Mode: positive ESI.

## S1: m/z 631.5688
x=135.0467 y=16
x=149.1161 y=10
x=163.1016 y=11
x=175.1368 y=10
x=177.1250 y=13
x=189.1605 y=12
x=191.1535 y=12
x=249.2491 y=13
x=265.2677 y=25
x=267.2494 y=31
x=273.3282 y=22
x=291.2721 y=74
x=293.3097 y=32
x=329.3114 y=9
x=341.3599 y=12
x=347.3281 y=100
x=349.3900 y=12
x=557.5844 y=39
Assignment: Ion formula probably C41H75O4+. A better scan would help confirm this. Some main peaks are unassigned, so the spectrum may be mixed. Retention time: 19.2 min.

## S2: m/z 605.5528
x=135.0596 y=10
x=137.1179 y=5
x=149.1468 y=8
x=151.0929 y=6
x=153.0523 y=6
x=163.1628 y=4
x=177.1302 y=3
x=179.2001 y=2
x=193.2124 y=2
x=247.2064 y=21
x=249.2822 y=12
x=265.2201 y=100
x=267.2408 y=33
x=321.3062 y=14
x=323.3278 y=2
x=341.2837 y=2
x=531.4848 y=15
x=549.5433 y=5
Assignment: Composition C39H73O4+; not identified further. A better scan would help confirm this. Some main peaks are unassigned, so the spectrum may be mixed. Retention time: 19.0 min.

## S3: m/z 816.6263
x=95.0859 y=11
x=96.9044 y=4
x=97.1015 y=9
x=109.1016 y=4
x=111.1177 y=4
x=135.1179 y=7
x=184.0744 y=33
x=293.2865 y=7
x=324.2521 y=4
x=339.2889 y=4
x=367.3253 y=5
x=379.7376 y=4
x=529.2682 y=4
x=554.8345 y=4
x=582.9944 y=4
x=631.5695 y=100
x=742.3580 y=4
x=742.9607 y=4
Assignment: Small ions: 135.1179 C10H15+, 97.1015 C7H13+, 95.0859 C7H11+. No formula scored well. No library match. Retention time: 19.3 min.

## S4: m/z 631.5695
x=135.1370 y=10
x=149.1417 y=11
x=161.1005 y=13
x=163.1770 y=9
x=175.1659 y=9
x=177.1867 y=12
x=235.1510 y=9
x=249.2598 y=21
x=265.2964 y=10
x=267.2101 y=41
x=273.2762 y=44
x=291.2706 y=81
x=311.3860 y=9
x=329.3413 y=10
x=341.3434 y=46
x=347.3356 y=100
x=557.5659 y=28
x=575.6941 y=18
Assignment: Assigned ions: 341.3434 C22H45O2+, 291.2706 C20H35O+, 249.2598 C18H33+. Ion formula probably C41H75O4+. Retention time: 19.4 min.

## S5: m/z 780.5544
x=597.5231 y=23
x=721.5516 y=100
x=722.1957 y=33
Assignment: Composition C42H80NNaO8P+; not identified further. A better scan would help confirm this. Retention time: 18.9 min.

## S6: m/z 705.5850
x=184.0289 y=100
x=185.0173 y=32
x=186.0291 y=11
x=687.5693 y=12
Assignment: Ion formula probably C47H77O4+. A better scan would help confirm this. Retention time: 18.6 min.

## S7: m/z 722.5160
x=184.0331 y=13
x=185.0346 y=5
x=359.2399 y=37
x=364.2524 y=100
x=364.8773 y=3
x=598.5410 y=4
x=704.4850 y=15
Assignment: Ion formula probably C41H73NO7P+. A better scan would help confirm this. Retention time: 19.0 min.

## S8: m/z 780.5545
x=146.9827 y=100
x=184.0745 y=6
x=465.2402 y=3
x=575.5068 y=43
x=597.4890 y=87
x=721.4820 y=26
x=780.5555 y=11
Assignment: Neutral losses: C3H9N to 721.4820. Likely formula C42H80NO8P ([M+Na]+, ion C42H80NNaO8P+). Class: Glycerophospholipids. Confidence 0.83. Retention time: 19.2 min.

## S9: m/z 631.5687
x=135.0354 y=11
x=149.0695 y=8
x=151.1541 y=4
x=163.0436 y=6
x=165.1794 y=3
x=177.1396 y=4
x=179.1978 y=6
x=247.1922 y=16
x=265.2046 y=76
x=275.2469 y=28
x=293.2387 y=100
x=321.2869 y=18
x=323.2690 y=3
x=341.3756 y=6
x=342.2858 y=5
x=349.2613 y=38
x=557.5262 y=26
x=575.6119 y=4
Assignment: Composition C41H75O4+; not identified further. A better scan would help confirm this. Some main peaks are unassigned, so the spectrum may be mixed. Retention time: 19.0 min.

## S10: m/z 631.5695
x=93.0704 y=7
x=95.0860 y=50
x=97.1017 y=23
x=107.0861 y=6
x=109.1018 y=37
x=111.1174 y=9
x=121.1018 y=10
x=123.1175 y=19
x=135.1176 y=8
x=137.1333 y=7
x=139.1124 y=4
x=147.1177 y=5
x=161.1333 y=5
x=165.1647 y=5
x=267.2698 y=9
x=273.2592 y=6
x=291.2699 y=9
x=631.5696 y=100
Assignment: Fragment formulas: 109.1018 C8H13+, 95.0860 C7H11+. Likely formula C41H76O5 ([M+H-H2O]+, ion C41H75O4+). Confidence 0.88. Retention time: 19.4 min.

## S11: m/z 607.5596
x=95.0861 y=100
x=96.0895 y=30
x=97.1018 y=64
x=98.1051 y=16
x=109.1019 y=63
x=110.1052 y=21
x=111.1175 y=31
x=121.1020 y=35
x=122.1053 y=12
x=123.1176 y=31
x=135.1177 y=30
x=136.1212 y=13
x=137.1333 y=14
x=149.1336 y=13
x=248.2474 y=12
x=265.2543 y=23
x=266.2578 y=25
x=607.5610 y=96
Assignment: Small ions: 137.1333 C10H17+, 135.1177 C10H15+, 123.1176 C9H15+, 121.1020 C9H13+, 111.1175 C8H15+, 109.1019 C8H13+, 97.1018 C7H13+, 95.0861 C7H11+. Candidate ion formulas, none certain: C41H71N2O+ (score 0.12, explains 67%). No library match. Retention time: 18.9 min.

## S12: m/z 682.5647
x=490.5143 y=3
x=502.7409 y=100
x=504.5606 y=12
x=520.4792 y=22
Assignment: Reads as inorganic or metal-containing ion. A better scan would help confirm this. Confidence 0.78. Retention time: 19.2 min.

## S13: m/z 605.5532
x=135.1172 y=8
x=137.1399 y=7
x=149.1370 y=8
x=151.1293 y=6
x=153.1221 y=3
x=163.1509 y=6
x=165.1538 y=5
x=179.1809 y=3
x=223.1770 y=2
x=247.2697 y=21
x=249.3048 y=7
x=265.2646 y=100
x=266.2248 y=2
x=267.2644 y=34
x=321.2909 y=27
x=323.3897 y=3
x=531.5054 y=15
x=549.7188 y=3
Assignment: Ion formula probably C39H73O4+. Some main peaks are unassigned, so the spectrum may be mixed. Retention time: 18.8 min.

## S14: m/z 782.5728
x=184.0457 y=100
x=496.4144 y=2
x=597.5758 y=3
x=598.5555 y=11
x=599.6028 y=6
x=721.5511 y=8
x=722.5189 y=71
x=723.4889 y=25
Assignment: Ion formula probably C44H81NO8P+. Retention time: 19.0 min.

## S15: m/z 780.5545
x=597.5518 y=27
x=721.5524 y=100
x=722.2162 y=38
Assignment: Ion formula probably C42H80NNaO8P+. A better scan would help confirm this. Retention time: 19.2 min.

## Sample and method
Organism or sample type: Homo sapiens
Acquired on: LTQ Orbitrap Velos
Run details: strain: HEK293T; material: cells; time: 48 h; treatment: viral protein NSP4 plasmid
Dataset: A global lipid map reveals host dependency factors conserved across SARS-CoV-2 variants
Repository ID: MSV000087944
